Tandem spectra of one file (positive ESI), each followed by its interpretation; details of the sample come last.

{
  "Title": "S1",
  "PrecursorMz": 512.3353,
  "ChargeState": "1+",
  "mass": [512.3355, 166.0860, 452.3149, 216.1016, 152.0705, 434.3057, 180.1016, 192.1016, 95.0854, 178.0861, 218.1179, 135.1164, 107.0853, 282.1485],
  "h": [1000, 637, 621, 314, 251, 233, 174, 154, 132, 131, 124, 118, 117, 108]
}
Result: Ion formula probably C31H46NO5+. Another ion of the same compound would help confirm this. (p = 0.75). Retention 6.0 min.
Peak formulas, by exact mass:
  512.3355: C31H46NO5+ precursor
  452.3149: C29H42NO3+ (loss of C2H4O2)
  434.3057: C29H40NO2+ (loss of C2H6O3)
  282.1485: C18H20NO2+
  218.1179: C13H16NO2+
  216.1016: C13H14NO2+
  192.1016: C11H14NO2+
  180.1016: C10H14NO2+
  178.0861: C10H12NO2+
  166.0860: C9H12NO2+
  152.0705: C8H10NO2+
  107.0853: C8H11+
  95.0854: C7H11+

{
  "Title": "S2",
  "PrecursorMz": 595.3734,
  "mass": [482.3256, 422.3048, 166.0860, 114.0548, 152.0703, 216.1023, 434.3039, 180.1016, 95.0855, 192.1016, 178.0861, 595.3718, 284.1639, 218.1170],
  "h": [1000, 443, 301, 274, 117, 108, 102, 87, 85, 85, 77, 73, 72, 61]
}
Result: Likely formula C35H50N2O6 ([M+H]+, ion C35H51N2O6+). (p = 0.86). Retention 6.0 min.
Peak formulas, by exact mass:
  595.3718: C35H51N2O6+ precursor
  482.3256: C30H44NO4+ (loss of C5H7NO2)
  434.3039: C29H40NO2+ (loss of C6H11NO4)
  422.3048: C28H40NO2+ (loss of C7H11NO4)
  284.1639: C18H22NO2+
  218.1170: C13H16NO2+
  216.1023: C13H14NO2+
  192.1016: C11H14NO2+
  180.1016: C10H14NO2+
  178.0861: C10H12NO2+
  166.0860: C9H12NO2+
  152.0703: C8H10NO2+
  114.0548: C5H8NO2+
  95.0855: C7H11+

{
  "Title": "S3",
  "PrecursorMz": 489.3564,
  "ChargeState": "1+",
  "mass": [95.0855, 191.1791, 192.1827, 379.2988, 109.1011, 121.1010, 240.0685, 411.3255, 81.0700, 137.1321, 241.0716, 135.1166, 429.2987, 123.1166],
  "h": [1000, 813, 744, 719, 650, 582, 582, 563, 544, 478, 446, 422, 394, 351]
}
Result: Ion formula probably C30H49O5+. (p = 0.89). Retention 6.0 min.
Peak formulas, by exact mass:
  429.2987: C27H41O4+ (loss of C3H8O)
  411.3255: C28H43O2+ (loss of C2H6O3)
  379.2988: C27H39O+ (loss of C3H10O4)
  191.1791: C14H23+
  137.1321: C10H17+
  109.1011: C8H13+
  95.0855: C7H11+
  81.0700: C6H9+

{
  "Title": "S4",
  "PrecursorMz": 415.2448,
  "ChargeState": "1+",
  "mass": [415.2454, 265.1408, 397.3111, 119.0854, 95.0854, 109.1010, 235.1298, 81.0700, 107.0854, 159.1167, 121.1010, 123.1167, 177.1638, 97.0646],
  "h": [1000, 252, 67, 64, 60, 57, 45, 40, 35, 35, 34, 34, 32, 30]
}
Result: Ion formula probably C23H36NaO5+. (p = 0.62). Retention 6.0 min.
Peak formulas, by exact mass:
  415.2454: C23H36NaO5+ precursor
  265.1408: C13H22NaO4+ (loss of C10H14O)
  235.1298: C12H20NaO3+ (loss of C11H16O2)
  177.1638: C13H21+
  159.1167: C12H15+
  119.0854: C9H11+
  109.1010: C8H13+
  107.0854: C8H11+
  97.0646: C6H9O+
  95.0854: C7H11+
  81.0700: C6H9+

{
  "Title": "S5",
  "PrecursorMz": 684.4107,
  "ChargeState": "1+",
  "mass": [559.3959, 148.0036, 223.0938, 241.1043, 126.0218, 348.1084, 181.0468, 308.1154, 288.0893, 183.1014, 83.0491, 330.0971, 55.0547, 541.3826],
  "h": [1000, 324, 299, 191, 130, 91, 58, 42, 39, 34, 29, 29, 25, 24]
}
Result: Ion formula probably C34H63NNaO9S+. Another ion of the same compound would help confirm this. (p = 0.61). Retention 5.9 min.
Peak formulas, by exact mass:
  559.3959: C32H56NaO6+ (loss of C2H7NO3S)
  308.1154: C12H22NO6S+
  223.0938: C10H16NaO4+
  181.0468: C7H10NaO4+
  126.0218: C2H8NO3S+

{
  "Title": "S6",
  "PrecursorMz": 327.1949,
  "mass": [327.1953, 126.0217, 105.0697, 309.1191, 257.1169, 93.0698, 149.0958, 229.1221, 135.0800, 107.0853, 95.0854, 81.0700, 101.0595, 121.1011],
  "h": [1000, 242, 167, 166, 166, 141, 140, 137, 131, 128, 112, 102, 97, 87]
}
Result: Composition C21H27O3+; not identified further. (p = 0.99). Retention 6.0 min.
Peak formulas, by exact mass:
  327.1953: C21H27O3+ precursor
  257.1169: C16H17O3+ (loss of C5H10)
  229.1221: C15H17O2+ (loss of C6H10O)
  149.0958: C10H13O+ (loss of C11H14O2)
  135.0800: C9H11O+ (loss of C12H16O2)
  107.0853: C8H11+
  105.0697: C8H9+
  101.0595: C5H9O2+
  95.0854: C7H11+
  93.0698: C7H9+
  81.0700: C6H9+

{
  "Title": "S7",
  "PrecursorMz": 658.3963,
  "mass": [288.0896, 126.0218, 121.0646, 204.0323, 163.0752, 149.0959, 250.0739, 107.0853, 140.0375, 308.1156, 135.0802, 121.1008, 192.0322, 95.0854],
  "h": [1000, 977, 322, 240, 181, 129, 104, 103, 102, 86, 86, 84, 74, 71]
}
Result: Fragments with one fitting formula: 149.0959 C10H13O+, 135.0802 C9H11O+, 121.0646 C8H9O+, 107.0853 C8H11+, 95.0854 C7H11+. Retention 5.8 min.

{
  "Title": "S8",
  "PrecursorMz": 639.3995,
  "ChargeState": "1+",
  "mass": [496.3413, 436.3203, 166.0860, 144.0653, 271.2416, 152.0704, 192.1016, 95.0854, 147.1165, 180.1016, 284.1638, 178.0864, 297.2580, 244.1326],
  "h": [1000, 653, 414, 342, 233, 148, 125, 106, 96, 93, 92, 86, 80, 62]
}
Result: Tentative formulas, best first: C37H55N2O7+ 0.39. Neutral losses: C8H13NO5 to 436.3203. Fragments with one fitting formula: 152.0704 C8H10NO2+, 147.1165 C11H15+, 144.0653 C6H10NO3+, 95.0854 C7H11+. Retention 5.8 min.

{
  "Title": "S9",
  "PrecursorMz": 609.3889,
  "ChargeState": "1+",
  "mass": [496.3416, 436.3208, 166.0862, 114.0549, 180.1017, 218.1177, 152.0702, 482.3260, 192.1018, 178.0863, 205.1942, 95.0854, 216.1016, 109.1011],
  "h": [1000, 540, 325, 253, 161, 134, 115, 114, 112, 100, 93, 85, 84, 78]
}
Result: Likely formula C36H52N2O6 ([M+H]+, ion C36H53N2O6+). (p = 0.77). Retention 6.1 min.
Peak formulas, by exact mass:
  496.3416: C31H46NO4+ (loss of C5H7NO2)
  482.3260: C30H44NO4+ (loss of C6H9NO2)
  436.3208: C29H42NO2+ (loss of C7H11NO4)
  218.1177: C13H16NO2+
  216.1016: C13H14NO2+
  205.1942: C15H25+
  192.1018: C11H14NO2+
  180.1017: C10H14NO2+
  178.0863: C10H12NO2+
  166.0862: C9H12NO2+
  152.0702: C8H10NO2+
  114.0549: C5H8NO2+
  109.1011: C8H13+
  95.0854: C7H11+

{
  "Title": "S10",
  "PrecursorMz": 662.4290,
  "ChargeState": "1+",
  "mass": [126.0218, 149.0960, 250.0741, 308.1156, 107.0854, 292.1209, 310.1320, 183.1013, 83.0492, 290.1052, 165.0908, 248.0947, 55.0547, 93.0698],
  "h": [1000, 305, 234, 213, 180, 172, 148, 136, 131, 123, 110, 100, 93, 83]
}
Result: Ion formula probably C34H64NO9S+. (p = 0.74). Retention 5.8 min.
Peak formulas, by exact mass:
  310.1320: C12H24NO6S+
  308.1156: C12H22NO6S+
  292.1209: C12H22NO5S+
  290.1052: C12H20NO5S+
  250.0741: C9H16NO5S+
  248.0947: C10H18NO4S+
  183.1013: C10H15O3+
  165.0908: C10H13O2+
  149.0960: C10H13O+
  126.0218: C2H8NO3S+
  107.0854: C8H11+
  93.0698: C7H9+
  83.0492: C5H7O+
  55.0547: C4H7+

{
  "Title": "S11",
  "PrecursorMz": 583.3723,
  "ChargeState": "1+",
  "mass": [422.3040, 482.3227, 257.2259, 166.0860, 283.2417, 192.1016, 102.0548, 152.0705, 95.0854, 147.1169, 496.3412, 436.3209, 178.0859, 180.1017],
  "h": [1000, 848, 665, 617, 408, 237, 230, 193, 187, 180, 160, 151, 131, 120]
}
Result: Fragments with one fitting formula: 152.0705 C8H10NO2+, 147.1169 C11H15+, 102.0548 C4H8NO2+, 95.0854 C7H11+. Retention 5.9 min.

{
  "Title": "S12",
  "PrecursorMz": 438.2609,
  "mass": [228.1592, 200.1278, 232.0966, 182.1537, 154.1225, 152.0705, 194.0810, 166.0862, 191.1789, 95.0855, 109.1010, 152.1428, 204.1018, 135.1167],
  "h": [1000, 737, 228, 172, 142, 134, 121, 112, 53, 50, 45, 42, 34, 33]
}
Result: Tentative formulas, best first: C20H41NO7P+ 0.57. Top candidate: [M+H]+ of C20H40NO7P. Assuming C20H41NO7P+: fragment formulas: 232.0966 C13H14NO3+, 228.1592 C12H22NO3+, 200.1278 C10H18NO3+, 194.0810 C10H12NO3+, 191.1789 C14H23+, 182.1537 C11H20NO+, 166.0862 C9H12NO2+, 154.1225 C9H16NO+, 152.1428 C10H18N+, 152.0705 C8H10NO2+, 109.1010 C8H13+, 95.0855 C7H11+. Retention 6.0 min.

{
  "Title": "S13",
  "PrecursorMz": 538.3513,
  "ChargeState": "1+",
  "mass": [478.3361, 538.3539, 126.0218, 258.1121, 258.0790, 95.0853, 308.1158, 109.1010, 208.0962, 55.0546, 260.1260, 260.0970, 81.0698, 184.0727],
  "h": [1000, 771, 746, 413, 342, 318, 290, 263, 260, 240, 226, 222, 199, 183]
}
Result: Fragments with one fitting formula: 109.1010 C8H13+, 95.0853 C7H11+, 81.0698 C6H9+, 55.0546 C4H7+. Retention 5.9 min.

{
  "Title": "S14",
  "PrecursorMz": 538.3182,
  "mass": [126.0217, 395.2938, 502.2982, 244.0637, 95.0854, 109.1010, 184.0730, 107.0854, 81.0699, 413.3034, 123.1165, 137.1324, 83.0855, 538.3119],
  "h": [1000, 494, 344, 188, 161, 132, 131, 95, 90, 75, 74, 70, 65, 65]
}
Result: Likely formula C29H47NO6S ([M+H]+, ion C29H48NO6S+). (p = 0.77). Retention 5.8 min.
Peak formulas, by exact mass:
  502.2982: C29H44NO4S+ (loss of 2 H2O)
  413.3034: C27H41O3+ (loss of C2H7NO3S)
  395.2938: C27H39O2+ (loss of C2H9NO4S)
  244.0637: C10H14NO4S+
  184.0730: C9H12O4+•
  137.1324: C10H17+
  126.0217: C2H8NO3S+
  109.1010: C8H13+
  107.0854: C8H11+
  95.0854: C7H11+
  83.0855: C6H11+
  81.0699: C6H9+

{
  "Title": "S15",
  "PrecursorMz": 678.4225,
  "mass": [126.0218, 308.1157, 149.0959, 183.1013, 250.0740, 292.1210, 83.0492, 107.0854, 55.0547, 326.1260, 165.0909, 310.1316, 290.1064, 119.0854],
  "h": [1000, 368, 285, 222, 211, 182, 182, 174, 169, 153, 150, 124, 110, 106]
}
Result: Ion formula probably C34H64NO10S+. (p = 0.65). Retention 5.8 min.
Peak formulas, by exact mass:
  326.1260: C12H24NO7S+
  310.1316: C12H24NO6S+
  308.1157: C12H22NO6S+
  292.1210: C12H22NO5S+
  290.1064: C12H20NO5S+
  250.0740: C9H16NO5S+
  183.1013: C10H15O3+
  165.0909: C10H13O2+
  149.0959: C10H13O+
  126.0218: C2H8NO3S+
  119.0854: C9H11+
  107.0854: C8H11+
  83.0492: C5H7O+
  55.0547: C4H7+

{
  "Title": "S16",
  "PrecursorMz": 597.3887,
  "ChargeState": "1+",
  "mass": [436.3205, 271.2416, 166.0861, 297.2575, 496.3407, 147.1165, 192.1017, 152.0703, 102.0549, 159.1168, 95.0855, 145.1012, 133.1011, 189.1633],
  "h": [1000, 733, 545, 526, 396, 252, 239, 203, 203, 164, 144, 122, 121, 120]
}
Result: Ion formula probably C35H53N2O6+. (p = 0.78). Retention 6.1 min.
Peak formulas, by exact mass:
  496.3407: C31H46NO4+ (loss of C4H7NO2)
  436.3205: C29H42NO2+ (loss of C6H11NO4)
  297.2575: C22H33+
  271.2416: C20H31+
  192.1017: C11H14NO2+
  189.1633: C14H21+
  166.0861: C9H12NO2+
  159.1168: C12H15+
  152.0703: C8H10NO2+
  147.1165: C11H15+
  145.1012: C11H13+
  102.0549: C4H8NO2+
  95.0855: C7H11+

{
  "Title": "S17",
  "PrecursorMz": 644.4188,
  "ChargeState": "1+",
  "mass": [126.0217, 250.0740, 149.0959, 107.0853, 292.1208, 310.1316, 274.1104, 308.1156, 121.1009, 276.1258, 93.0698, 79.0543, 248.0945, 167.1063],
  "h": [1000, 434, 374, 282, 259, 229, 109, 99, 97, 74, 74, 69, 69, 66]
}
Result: Ion formula probably C34H62NO8S+. Another ion of the same compound would help confirm this. (p = 0.72). Retention 5.8 min.
Peak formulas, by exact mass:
  310.1316: C12H24NO6S+
  308.1156: C12H22NO6S+
  292.1208: C12H22NO5S+
  276.1258: C12H22NO4S+
  274.1104: C12H20NO4S+
  250.0740: C9H16NO5S+
  248.0945: C10H18NO4S+
  167.1063: C10H15O2+
  149.0959: C10H13O+
  126.0217: C2H8NO3S+
  107.0853: C8H11+
  93.0698: C7H9+
  79.0543: C6H7+

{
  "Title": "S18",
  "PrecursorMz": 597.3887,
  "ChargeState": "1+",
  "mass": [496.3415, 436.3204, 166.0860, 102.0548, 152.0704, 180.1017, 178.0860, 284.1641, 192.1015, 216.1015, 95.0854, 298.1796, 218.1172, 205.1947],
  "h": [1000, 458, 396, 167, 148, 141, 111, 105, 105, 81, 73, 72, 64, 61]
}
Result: Likely formula C35H52N2O6 ([M+H]+, ion C35H53N2O6+). (p = 0.76). Retention 5.7 min.
Peak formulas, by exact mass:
  496.3415: C31H46NO4+ (loss of C4H7NO2)
  436.3204: C29H42NO2+ (loss of C6H11NO4)
  298.1796: C19H24NO2+
  284.1641: C18H22NO2+
  218.1172: C13H16NO2+
  216.1015: C13H14NO2+
  205.1947: C15H25+
  192.1015: C11H14NO2+
  180.1017: C10H14NO2+
  178.0860: C10H12NO2+
  166.0860: C9H12NO2+
  152.0704: C8H10NO2+
  102.0548: C4H8NO2+
  95.0854: C7H11+

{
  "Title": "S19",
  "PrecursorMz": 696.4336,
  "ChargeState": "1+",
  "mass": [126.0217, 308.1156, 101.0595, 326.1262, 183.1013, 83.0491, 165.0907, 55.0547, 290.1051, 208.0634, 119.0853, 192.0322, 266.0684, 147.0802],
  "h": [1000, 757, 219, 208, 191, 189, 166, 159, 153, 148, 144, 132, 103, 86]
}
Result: Fragments with one fitting formula: 119.0853 C9H11+, 101.0595 C5H9O2+, 83.0491 C5H7O+, 55.0547 C4H7+. Retention 5.8 min.

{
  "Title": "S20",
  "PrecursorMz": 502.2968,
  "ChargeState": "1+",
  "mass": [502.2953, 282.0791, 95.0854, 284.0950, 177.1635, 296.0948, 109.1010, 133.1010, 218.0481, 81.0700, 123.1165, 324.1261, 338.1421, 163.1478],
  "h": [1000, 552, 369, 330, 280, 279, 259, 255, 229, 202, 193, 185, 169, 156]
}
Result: Tentative formulas, best first: C29H44NO4S+ 0.21. Fragments with one fitting formula: 163.1478 C12H19+, 109.1010 C8H13+, 95.0854 C7H11+, 81.0700 C6H9+. Retention 5.9 min.

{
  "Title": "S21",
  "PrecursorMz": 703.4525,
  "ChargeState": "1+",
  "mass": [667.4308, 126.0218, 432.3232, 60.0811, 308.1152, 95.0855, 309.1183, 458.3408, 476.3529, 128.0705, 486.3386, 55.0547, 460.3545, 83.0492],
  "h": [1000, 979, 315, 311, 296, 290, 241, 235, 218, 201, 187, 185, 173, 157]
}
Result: Ion formula probably C39H63N2O9+. (p = 0.63). Retention 5.7 min.
Peak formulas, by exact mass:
  667.4308: C39H59N2O7+ (loss of 2 H2O)
  476.3529: C32H46NO2+
  460.3545: C29H48O4+•
  432.3232: C27H44O4+•
  309.1183: C12H21O9+
  308.1152: C18H16N2O3+•
  128.0705: C6H10NO2+
  95.0855: C7H11+
  83.0492: C5H7O+
  60.0811: C3H10N+
  55.0547: C4H7+

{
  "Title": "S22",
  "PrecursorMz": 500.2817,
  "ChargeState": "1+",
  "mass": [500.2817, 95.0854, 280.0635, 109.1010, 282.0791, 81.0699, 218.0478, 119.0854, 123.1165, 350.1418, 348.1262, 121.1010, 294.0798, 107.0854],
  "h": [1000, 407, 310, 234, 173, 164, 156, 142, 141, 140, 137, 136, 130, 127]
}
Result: Tentative formulas, best first: C29H42NO4S+ 0.14. Fragments with one fitting formula: 119.0854 C9H11+, 109.1010 C8H13+, 107.0854 C8H11+, 95.0854 C7H11+, 81.0699 C6H9+. Retention 5.8 min.

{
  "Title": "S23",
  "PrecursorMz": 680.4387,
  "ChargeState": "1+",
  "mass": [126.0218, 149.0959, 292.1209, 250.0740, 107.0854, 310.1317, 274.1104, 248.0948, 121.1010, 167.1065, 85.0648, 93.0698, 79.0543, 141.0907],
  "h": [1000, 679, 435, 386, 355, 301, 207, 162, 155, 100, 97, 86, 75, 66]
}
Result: Ion formula probably C34H66NO10S+. Another ion of the same compound would help confirm this. (p = 0.58). Retention 5.8 min.
Peak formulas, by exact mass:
  310.1317: C12H24NO6S+
  292.1209: C12H22NO5S+
  274.1104: C12H20NO4S+
  250.0740: C9H16NO5S+
  248.0948: C10H18NO4S+
  167.1065: C10H15O2+
  149.0959: C10H13O+
  141.0907: C8H13O2+
  126.0218: C2H8NO3S+
  107.0854: C8H11+
  93.0698: C7H9+
  85.0648: C5H9O+
  79.0543: C6H7+

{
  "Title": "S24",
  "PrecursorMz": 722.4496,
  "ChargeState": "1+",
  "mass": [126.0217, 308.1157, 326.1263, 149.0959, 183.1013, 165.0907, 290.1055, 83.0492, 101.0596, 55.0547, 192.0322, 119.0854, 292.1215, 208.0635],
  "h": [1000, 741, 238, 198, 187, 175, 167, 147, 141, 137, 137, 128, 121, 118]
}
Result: [M+H]+ of C36H67NO11S; a weak lead is Carteriosulfonic acid A, CCCCCC=CC(O)CCCCCC=CC(O)CCCCCCCC(=O)OC(C)CC(O)C(O)CC(O)CCC(=O)NCCS(=O)(=O)O or something close to it. (p = 0.52). Retention 5.8 min.
Candidates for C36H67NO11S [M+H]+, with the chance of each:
  Carteriosulfonic acid A, CCCCCC=CC(O)CCCCCC=CC(O)CCCCCCCC(=O)OC(C)CC(O)C(O)CC(O)CCC(=O)NCCS(=O)(=O)O 22%
  something else 78%
Peak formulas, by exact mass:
  326.1263: C12H24NO7S+
  308.1157: C12H22NO6S+
  292.1215: C12H22NO5S+
  290.1055: C12H20NO5S+
  208.0635: C7H14NO4S+
  192.0322: C6H10NO4S+
  183.1013: C10H15O3+
  165.0907: C10H13O2+
  149.0959: C10H13O+
  126.0217: C2H8NO3S+
  119.0854: C9H11+
  101.0596: C5H9O2+
  83.0492: C5H7O+
  55.0547: C4H7+

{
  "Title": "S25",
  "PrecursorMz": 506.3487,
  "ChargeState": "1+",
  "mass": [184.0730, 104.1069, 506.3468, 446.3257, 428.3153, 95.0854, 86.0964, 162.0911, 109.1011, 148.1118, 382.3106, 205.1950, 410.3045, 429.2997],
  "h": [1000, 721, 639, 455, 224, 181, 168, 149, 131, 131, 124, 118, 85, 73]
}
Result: Tentative formulas, best first: C29H48NO6+ 0.39. Fragments with one fitting formula: 148.1118 C10H14N+, 109.1011 C8H13+, 104.1069 C5H14NO+, 95.0854 C7H11+, 86.0964 C5H12N+. Possible markers: 104.1069 (choline). Retention 5.9 min.

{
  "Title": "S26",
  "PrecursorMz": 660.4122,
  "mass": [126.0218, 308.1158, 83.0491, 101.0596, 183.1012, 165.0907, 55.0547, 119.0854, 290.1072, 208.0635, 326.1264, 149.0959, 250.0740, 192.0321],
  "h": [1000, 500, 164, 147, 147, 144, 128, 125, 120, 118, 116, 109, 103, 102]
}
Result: Fragments with one fitting formula: 149.0959 C10H13O+, 119.0854 C9H11+, 101.0596 C5H9O2+, 83.0491 C5H7O+, 55.0547 C4H7+. Retention 5.8 min.

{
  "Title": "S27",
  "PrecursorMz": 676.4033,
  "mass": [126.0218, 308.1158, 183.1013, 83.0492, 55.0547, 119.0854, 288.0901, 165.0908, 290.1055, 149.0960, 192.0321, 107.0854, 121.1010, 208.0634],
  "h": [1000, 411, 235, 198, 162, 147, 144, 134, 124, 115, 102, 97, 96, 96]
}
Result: Fragments with one fitting formula: 149.0960 C10H13O+, 119.0854 C9H11+, 107.0854 C8H11+, 83.0492 C5H7O+, 55.0547 C4H7+. Retention 5.9 min.

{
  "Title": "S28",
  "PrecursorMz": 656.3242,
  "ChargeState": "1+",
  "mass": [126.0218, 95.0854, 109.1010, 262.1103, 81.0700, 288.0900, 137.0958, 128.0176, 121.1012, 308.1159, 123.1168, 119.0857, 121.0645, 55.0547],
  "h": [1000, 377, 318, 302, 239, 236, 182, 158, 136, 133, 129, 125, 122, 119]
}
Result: Tentative formulas, best first: C36H50NO8S+ 0.16. Fragments with one fitting formula: 137.0958 C9H13O+, 121.0645 C8H9O+, 119.0857 C9H11+, 109.1010 C8H13+, 95.0854 C7H11+, 81.0700 C6H9+, 55.0547 C4H7+. Retention 5.8 min.

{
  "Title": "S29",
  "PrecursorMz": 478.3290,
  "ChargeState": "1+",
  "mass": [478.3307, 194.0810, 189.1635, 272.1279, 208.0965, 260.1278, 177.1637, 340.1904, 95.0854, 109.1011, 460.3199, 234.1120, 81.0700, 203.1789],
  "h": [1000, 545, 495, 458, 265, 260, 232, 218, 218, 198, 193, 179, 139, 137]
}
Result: Likely formula C29H45NO3 ([M+Na]+, ion C29H45NNaO3+). Likely class: Steroids and steroid derivatives. (p = 0.79). Retention 6.1 min.
Candidates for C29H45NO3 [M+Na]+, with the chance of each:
  Ecalcidene, C=C1C(=CC=C2CCCC3(C)C2CCC3C(C)CCC(=O)N2CCCCC2)CC(O)CC1O 49%
  something else 51%
Peak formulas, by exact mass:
  478.3307: C29H45NNaO3+ precursor
  460.3199: C29H43NNaO2+ (loss of H2O)
  272.1279: C16H18NO3+
  260.1278: C15H18NO3+
  234.1120: C13H16NO3+
  208.0965: C11H14NO3+
  203.1789: C15H23+
  194.0810: C10H12NO3+
  189.1635: C14H21+
  177.1637: C13H21+
  109.1011: C8H13+
  95.0854: C7H11+
  81.0700: C6H9+

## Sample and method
Source given for the study: environmental samples
Mass spectrometer: Q Exactive
Method: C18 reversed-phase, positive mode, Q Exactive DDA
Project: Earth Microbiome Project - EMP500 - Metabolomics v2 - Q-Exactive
